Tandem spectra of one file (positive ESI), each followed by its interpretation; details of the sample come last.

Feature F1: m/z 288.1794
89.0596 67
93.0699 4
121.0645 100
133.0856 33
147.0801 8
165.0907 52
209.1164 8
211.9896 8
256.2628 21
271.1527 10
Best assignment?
[M+NH4]+ of C14H22O5, probably 2-[2-[2-(2-phenoxyethoxy)ethoxy]ethoxy]ethanol, OCCOCCOCCOCCOc1ccccc1. Eluted at 22.8 min.
Fragment ions: 89.0596: C4H9O2+ from *CCOCCO; 93.0699: C7H9+ (C7H17NO5 lost); 121.0645: C8H9O+ from *CCOc1ccccc1; 133.0856: C6H13O3+ from *CCOCCOCCO; 147.0801: C10H11O+ (C4H15NO4 lost); 209.1164: C12H17O3+ from *CCOCCOCCOc1ccccc1; 271.1527: C14H23O5+ (NH3 lost)
Candidates for C14H22O5 [M+NH4]+, with the chance of each: 2-[2-[2-(2-phenoxyethoxy)ethoxy]ethoxy]ethanol, OCCOCCOCCOCCOc1ccccc1 (0.74); none of these (0.26)

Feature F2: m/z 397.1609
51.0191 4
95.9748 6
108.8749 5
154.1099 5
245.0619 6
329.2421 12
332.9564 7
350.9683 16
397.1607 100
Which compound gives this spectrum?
Best ion formula, uncertain: C18H30KO7+. Another ion of the same compound would help confirm this. Eluted at 22.9 min.

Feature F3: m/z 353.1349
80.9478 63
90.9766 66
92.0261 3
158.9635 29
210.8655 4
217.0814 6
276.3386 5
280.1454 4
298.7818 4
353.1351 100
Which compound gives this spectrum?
Best ion formula, uncertain: C16H26KO6+. Another ion of the same compound would help confirm this. Eluted at 22.9 min.

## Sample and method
Instrument: Q Exactive HF
Material: river surface water
Setting: river, Luxembourg monitoring
Extract: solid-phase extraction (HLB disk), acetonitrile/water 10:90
Method: LC-HRMS Q Exactive HF, positive mode
Study: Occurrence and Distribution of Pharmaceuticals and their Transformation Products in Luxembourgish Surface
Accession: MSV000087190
